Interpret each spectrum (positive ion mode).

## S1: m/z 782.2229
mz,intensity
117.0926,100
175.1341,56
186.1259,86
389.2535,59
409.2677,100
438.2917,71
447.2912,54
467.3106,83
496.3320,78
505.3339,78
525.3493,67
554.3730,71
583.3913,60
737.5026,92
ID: Not annotated. RT = 703 s

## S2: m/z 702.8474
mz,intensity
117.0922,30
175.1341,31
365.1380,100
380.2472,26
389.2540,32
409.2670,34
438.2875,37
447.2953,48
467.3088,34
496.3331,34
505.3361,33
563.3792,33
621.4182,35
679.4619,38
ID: Low-mass fragments fit 117.0922 C6H13O2+. RT = 707 s

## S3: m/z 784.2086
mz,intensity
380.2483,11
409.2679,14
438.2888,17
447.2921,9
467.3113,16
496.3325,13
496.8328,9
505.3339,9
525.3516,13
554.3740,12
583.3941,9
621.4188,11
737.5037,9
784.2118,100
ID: Unassigned. RT = 708 s

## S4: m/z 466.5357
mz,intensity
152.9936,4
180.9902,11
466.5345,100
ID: Best ion formula, uncertain: C32H68N+. RT = 710 s

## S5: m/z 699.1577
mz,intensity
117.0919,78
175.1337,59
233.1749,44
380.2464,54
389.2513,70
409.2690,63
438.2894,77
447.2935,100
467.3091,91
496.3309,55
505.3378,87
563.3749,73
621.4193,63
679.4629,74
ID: Low-mass fragments fit 117.0919 C6H13O2+. RT = 714 s

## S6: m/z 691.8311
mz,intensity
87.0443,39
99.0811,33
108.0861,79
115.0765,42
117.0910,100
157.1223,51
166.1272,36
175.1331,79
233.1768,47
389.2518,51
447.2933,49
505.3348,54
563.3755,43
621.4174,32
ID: Low-mass fragments fit 115.0765 C6H11O2+, 87.0443 C4H7O2+. RT = 721 s

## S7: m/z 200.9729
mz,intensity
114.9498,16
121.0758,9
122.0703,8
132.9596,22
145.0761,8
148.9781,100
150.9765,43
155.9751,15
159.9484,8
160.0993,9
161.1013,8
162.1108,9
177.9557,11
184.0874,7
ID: Reads as inorganic or metal-containing ion. A better scan would help confirm this. Confidence 0.77. RT = 731 s

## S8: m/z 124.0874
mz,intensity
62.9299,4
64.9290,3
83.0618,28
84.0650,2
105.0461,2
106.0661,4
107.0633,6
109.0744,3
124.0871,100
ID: The ion is C6H10N3+. A better scan would help confirm this. Confidence 0.98. RT = 732 s

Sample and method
Species: Homo sapiens
Instrument: maXis
Preparation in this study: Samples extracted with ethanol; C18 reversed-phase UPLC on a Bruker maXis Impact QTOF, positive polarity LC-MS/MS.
Sample metadata: method: C18 RP-UPLC maXis Impact positive mode; clinical group: healthy late preterm infant
